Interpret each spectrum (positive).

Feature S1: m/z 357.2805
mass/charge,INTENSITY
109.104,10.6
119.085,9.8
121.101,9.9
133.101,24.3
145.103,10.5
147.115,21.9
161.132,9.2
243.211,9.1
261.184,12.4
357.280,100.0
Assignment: Tentative composition C24H37O2+. Retention time: 5.0 min.

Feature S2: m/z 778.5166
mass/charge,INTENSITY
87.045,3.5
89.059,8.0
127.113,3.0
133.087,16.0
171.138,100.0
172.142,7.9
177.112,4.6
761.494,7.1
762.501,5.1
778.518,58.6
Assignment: Tentatively CCCCCCCC(=O)OCCOCCOCCOCCOCCOCCOCCOCCOCCOCCOCCOCCOCCOCCO (C36H72O16, [M+NH4]+). Likely class: Fatty Acyls. Confidence 0.70. Retention time: 5.1 min.
Fragment ions: 89.059: C4H9O2+ | 133.087: C6H13O3+ | 171.138: C10H19O2+ | 177.112: C8H17O4+ | 761.494: C36H73O16+ loss of NH3 | 778.518: precursor
Structure candidates for C36H72O16 [M+NH4]+, most likely first: CCCCCCCC(=O)OCCOCCOCCOCCOCCOCCOCCOCCOCCOCCOCCOCCOCCOCCO 0.70 | CCCCC(CC)C(=O)OCCOCCOCCOCCOCCOCCOCCOCCOCCOCCOCCOCCOCCOCCO 0.04 | something else 0.26

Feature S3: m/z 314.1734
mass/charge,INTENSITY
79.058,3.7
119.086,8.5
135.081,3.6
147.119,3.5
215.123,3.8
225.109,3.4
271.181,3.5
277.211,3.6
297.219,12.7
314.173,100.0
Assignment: Tentative composition C17H25NNaO3+. Another ion of the same compound would help confirm this. Retention time: 4.9 min.

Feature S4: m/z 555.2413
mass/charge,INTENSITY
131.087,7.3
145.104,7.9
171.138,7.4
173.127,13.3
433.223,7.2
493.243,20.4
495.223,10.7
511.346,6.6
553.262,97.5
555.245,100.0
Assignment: Tentative composition C25H40NaO12+. A better scan would help confirm this. Retention time: 5.1 min.

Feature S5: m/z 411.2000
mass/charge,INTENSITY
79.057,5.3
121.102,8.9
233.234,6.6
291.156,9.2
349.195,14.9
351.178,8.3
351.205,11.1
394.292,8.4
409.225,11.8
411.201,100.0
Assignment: Tentative composition C19H32NaO8+. Retention time: 5.2 min.

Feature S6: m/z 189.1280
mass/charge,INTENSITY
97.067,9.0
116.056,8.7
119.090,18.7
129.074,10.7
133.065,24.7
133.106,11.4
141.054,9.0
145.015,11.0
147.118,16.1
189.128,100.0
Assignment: C13H17O+; most likely C13H16O as [M+H]+. No structure assigned. Retention time: 4.9 min.

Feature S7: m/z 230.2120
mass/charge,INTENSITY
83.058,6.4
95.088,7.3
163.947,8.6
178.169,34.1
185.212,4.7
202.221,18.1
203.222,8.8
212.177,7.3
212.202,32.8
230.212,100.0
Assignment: Tentative composition C13H28NO2+. Retention time: 5.2 min.

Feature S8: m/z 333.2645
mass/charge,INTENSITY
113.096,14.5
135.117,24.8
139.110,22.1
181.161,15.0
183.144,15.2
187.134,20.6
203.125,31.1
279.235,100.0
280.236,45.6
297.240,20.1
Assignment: Tentative composition C18H37O5+. Retention time: 4.8 min.

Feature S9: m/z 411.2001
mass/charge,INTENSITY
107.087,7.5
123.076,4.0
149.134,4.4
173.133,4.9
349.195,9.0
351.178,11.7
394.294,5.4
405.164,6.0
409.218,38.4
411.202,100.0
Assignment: Ion formula C19H32NaO8+; adduct and structure open. A better scan would help confirm this. Retention time: 5.2 min.

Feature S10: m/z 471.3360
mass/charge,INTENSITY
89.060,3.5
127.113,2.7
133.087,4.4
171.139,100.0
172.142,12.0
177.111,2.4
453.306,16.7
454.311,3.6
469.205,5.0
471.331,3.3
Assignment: Ranked ion formulas (unconfirmed): C27H43N4O3+ 0.14. Small ions: 171.139 C10H19O2+. Retention time: 5.0 min.

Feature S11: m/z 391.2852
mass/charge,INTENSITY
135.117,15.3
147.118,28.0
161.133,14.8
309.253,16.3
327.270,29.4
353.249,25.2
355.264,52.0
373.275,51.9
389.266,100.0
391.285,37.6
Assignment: Ion formula C24H39O4+; adduct and structure open. Retention time: 4.9 min.

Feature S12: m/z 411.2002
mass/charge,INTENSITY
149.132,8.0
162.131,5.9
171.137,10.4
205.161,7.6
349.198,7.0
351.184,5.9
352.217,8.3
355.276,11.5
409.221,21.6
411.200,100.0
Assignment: Tentative composition C19H32NaO8+. A better scan would help confirm this. Retention time: 5.1 min.

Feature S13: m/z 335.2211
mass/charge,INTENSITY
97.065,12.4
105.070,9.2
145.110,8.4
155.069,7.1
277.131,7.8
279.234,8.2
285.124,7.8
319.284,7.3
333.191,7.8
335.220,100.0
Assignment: Tentative composition C18H32NaO4+. A better scan would help confirm this. Retention time: 5.2 min.

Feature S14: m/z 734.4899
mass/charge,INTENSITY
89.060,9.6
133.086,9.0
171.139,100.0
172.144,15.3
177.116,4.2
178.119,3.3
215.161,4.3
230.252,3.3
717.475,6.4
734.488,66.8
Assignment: Small ions: 171.139 C10H19O2+, 89.060 C4H9O2+. Retention time: 5.0 min.

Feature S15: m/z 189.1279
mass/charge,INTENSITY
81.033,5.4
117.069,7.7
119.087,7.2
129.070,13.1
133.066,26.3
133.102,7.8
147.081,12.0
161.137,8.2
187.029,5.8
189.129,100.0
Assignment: C13H17O+; most likely C13H16O as [M+H]+. No structure assigned. Confidence 0.75. Retention time: 4.9 min.
Fragment ions: 81.033: C5H5O+ loss of C8H12 | 129.070: C10H9+ loss of C3H8O | 133.066: C9H9O+ loss of C4H8 | 133.102: C10H13+ loss of C3H4O | 147.081: C10H11O+ loss of C3H6 | 189.129: precursor
Structure candidates for C13H16O [M+H]+, most likely first: trideca-4,8,10-trien-6-yn-3-one, CCC=CC=CC#CC=CC(=O)CC 0.34 | 9-methylidenetricyclo[6.2.2.01,6]dodec-5-en-4-one, C=C1CC23CCC(=O)C=C2CC1CC3 0.06 | 1-butylbicyclo[3.2.2]nona-3,6,8-trien-2-one, CCCCC12C=CC(C=CC1=O)C=C2 0.05 | something else 0.55

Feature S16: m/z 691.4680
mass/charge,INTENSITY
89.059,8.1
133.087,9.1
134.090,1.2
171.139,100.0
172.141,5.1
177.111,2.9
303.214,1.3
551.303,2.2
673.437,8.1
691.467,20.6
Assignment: Tentatively CCCCCCCC(=O)OCCOCCOCCOCCOCCOCCOCCOCCOCCOCCOCCOCCO (C32H64O14, [M+NH4]+). Likely class: Fatty Acyls. The selected precursor is its M+1 isotope peak. Confidence 0.68. Retention time: 5.0 min.

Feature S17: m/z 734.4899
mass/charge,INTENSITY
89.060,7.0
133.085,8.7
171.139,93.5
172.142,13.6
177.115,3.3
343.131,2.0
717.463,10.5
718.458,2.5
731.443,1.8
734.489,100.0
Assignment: [M+NH4]+ of C34H68O15, probably CCCCCCCC(=O)OCCOCCOCCOCCOCCOCCOCCOCCOCCOCCOCCOCCOCCO. Likely class: Fatty Acyls. Confidence 0.72. Retention time: 5.0 min.
Fragment ions: 89.060: C4H9O2+ from *CCOCCO | 133.085: C6H13O3+ from *CCOCCOCCO | 171.139: C10H19O2+ from *CCOC(=O)CCCCCCC | 717.463: C34H69O15+ loss of NH3 | 734.489: precursor
Structure candidates for C34H68O15 [M+NH4]+, most likely first: CCCCCCCC(=O)OCCOCCOCCOCCOCCOCCOCCOCCOCCOCCOCCOCCOCCO 0.72 | CCCCC(CC)C(=O)OCCOCCOCCOCCOCCOCCOCCOCCOCCOCCOCCOCCOCCO 0.04 | something else 0.24

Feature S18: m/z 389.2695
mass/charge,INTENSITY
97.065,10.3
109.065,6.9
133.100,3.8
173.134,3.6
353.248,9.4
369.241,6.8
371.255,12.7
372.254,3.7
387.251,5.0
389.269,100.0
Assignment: Ion formula C24H37O4+; adduct and structure open. A better scan would help confirm this. Retention time: 4.8 min.

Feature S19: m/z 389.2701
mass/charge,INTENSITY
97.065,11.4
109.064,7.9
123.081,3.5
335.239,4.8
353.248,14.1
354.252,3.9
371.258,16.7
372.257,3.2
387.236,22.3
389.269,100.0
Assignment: C24H37O4+; most likely C24H36O4 as [M+H]+. No structure assigned. Likely class: Steroids and steroid derivatives. Confidence 0.72. Retention time: 4.9 min.
Fragment ions: 97.065: C6H9O+ | 109.064: C7H9O+ | 123.081: C8H11O+ | 335.239: C24H31O+ loss of 3 H2O | 353.248: C24H33O2+ loss of 2 H2O | 371.258: C24H35O3+ loss of H2O | 389.269: precursor
Structure candidates, most likely first: 3,12-Diketocholanic acid, CC(CCC(=O)O)C1CCC2C3CCC4CC(=O)CCC4(C)C3CC(=O)C12C as [M+H]+ 0.25 | 7alpha-hydroxy-3-oxochol-4-en-24-oate, CC(CCC(=O)O)C1CCC2C3C(O)CC4=CC(=O)CCC4(C)C3CCC12C as [M+H]+ 0.08 | CC(CCC(=O)O)C1CCC2C3C(O)C(O)C4CC(O)CCC4(C)C3CC(O)C12C as [M+H-2H2O]+ 0.06 | 6beta-Hydroxy-3-oxochol-4-en-24-oic Acid, CC(CCC(=O)O)C1CCC2C3CC(O)C4=CC(=O)CCC4(C)C3CCC12C as [M+H]+ 0.06 | 3beta,7alpha,12alpha-Trihydroxychol-5-en-24-oic Acid, CC(CCC(=O)O)C1CCC2C3C(O)C=C4CC(O)CCC4(C)C3CC(O)C12C as [M+H-H2O]+ 0.04 | something else 0.51

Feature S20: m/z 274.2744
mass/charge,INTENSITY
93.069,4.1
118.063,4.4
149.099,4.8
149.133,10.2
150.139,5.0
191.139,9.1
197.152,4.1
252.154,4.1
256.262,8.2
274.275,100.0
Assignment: Tentative composition C16H36NO2+. Retention time: 4.9 min.

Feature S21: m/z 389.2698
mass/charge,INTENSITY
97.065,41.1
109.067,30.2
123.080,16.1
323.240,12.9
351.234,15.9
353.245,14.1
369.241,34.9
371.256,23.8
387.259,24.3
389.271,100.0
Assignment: C24H37O4+; most likely C24H36O4 as [M+H]+. No structure assigned. Retention time: 4.8 min.

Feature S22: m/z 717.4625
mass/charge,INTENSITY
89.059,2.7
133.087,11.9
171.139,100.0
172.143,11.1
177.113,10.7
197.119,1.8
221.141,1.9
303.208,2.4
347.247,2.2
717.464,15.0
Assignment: Tentative composition C34H69O15+. A better scan would help confirm this. Confidence 0.77. Retention time: 5.1 min.
Fragment ions: 133.087: C6H13O3+ | 171.139: C10H19O2+ | 177.113: C8H17O4+ | 717.464: precursor
Structure candidates for C34H68O15 [M+H]+, most likely first: CCCCC(CC)C(=O)OCCOCCOCCOCCOCCOCCOCCOCCOCCOCCOCCOCCOCCO 0.10 | CCCCCCCC(=O)OCCOCCOCCOCCOCCOCCOCCOCCOCCOCCOCCOCCOCCO 0.09 | something else 0.81

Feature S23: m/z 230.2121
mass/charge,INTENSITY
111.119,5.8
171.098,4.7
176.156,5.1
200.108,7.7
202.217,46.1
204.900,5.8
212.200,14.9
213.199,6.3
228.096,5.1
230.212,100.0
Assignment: Tentative composition C13H28NO2+. Confidence 0.86. Retention time: 5.2 min.
Fragment ions: 176.156: C13H20+• | 202.217: C12H28NO+ loss of CO | 230.212: precursor

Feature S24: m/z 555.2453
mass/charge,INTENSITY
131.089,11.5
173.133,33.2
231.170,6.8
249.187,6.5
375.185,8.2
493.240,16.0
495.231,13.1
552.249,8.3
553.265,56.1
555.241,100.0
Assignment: Tentative composition C25H40NaO12+. A better scan would help confirm this. Retention time: 5.1 min.

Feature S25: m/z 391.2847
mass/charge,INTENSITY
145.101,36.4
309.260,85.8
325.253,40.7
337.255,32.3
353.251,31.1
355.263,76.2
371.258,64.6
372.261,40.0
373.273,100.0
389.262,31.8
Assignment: Likely 12-Ketolithocholic acid, CC(CCC(=O)O)C1CCC2C3CCC4CC(O)CCC4(C)C3CC(=O)C12C or a close isomer (C24H38O4, [M+H]+). Likely class: Steroids and steroid derivatives. Confidence 0.77. Retention time: 5.1 min.
Fragment ions: 309.260: C23H33+ loss of CH6O4 | 325.253: C23H33O+ loss of CH6O3 | 337.255: C24H33O+ loss of 3 H2O | 355.263: C24H35O2+ loss of 2 H2O | 373.273: C24H37O3+ loss of H2O
Structure candidates for C24H38O4 [M+H]+, most likely first: 12-Ketolithocholic acid, CC(CCC(=O)O)C1CCC2C3CCC4CC(O)CCC4(C)C3CC(=O)C12C 0.33 | 3beta-Hydroxy-11-oxo-5beta-cholan-24-oic Acid, CC(CCC(=O)O)C1CCC2C3CCC4CC(O)CCC4(C)C3C(=O)CC12C 0.03 | something else 0.64

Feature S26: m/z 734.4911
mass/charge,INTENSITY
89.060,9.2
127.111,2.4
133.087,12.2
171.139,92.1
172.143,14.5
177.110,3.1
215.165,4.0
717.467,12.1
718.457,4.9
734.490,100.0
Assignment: [M+NH4]+ of C34H68O15, probably CCCCCCCC(=O)OCCOCCOCCOCCOCCOCCOCCOCCOCCOCCOCCOCCOCCO. Likely class: Fatty Acyls. Confidence 0.73. Retention time: 5.1 min.
Fragment ions: 89.060: C4H9O2+ from *CCOCCO | 133.087: C6H13O3+ from *CCOCCOCCO | 171.139: C10H19O2+ from *CCOC(=O)CCCCCCC | 215.165: C12H23O3+ from *CCOCCOC(=O)CCCCCCC | 717.467: C34H69O15+ loss of NH3 | 734.490: precursor
Structure candidates for C34H68O15 [M+NH4]+, most likely first: CCCCCCCC(=O)OCCOCCOCCOCCOCCOCCOCCOCCOCCOCCOCCOCCOCCO 0.73 | CCCCC(CC)C(=O)OCCOCCOCCOCCOCCOCCOCCOCCOCCOCCOCCOCCOCCO 0.04 | something else 0.23

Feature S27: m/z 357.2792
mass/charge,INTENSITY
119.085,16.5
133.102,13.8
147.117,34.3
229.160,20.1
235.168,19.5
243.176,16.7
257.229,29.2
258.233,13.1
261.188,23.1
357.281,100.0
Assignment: Ion formula C24H37O2+; adduct and structure open. Retention time: 5.0 min.

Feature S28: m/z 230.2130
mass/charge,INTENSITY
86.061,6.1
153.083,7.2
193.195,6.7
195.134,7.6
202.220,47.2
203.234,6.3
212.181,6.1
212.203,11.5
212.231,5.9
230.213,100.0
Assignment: Tentative composition C13H28NO2+. A better scan would help confirm this. Retention time: 5.2 min.

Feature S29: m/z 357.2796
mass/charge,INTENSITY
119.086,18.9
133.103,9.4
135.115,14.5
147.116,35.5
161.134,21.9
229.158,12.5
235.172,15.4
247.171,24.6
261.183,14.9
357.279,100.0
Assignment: Ion formula C24H37O2+; adduct and structure open. Retention time: 5.0 min.

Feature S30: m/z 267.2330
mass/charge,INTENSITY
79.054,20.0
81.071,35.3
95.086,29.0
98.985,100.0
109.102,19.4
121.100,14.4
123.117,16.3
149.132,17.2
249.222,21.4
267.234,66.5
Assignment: Ion formula C17H31O2+; adduct and structure open. Confidence 0.92. Retention time: 5.2 min.
Fragment ions: 79.054: C6H7+ loss of C11H24O2 | 81.071: C6H9+ loss of C11H22O2 | 95.086: C7H11+ loss of C10H20O2 | 109.102: C8H13+ loss of C9H18O2 | 123.117: C9H15+ loss of C8H16O2 | 249.222: C17H29O+ loss of H2O | 267.234: precursor

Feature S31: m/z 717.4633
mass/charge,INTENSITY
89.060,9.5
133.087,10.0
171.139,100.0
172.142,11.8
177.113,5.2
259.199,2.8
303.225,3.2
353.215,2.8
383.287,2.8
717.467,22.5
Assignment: Tentative composition C34H69O15+. A better scan would help confirm this. Confidence 0.81. Retention time: 5.1 min.
Fragment ions: 89.060: C4H9O2+ | 133.087: C6H13O3+ | 171.139: C10H19O2+ | 177.113: C8H17O4+ | 717.467: precursor
Structure candidates for C34H68O15 [M+H]+, most likely first: CCCCC(CC)C(=O)OCCOCCOCCOCCOCCOCCOCCOCCOCCOCCOCCOCCOCCO 0.10 | CCCCCCCC(=O)OCCOCCOCCOCCOCCOCCOCCOCCOCCOCCOCCOCCOCCO 0.09 | something else 0.81

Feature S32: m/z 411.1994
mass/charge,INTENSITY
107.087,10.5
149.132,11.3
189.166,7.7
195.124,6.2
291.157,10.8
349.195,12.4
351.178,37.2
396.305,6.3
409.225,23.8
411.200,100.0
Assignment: Ion formula C19H32NaO8+; adduct and structure open. Retention time: 5.2 min.

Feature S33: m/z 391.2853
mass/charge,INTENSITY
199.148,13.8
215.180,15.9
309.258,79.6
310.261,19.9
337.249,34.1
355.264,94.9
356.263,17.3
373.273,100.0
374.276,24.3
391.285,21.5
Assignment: Ion formula C24H39O4+; adduct and structure open. A better scan would help confirm this. Retention time: 5.1 min.

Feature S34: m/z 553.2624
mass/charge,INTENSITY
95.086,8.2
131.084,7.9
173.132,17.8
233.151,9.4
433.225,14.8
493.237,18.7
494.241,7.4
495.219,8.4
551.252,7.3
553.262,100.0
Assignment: Tentative composition C26H42NaO11+. Retention time: 5.2 min.

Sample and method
Species: Homo sapiens
Mass spectrometer: maXis impact HD
Method: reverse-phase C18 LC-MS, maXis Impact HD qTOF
Material: stool (fecal swab)
Extract: 90% ethanol-water
Study: American Gut Phase 1 - Metabolomics
Tags: human, stool, fecal, metabolome
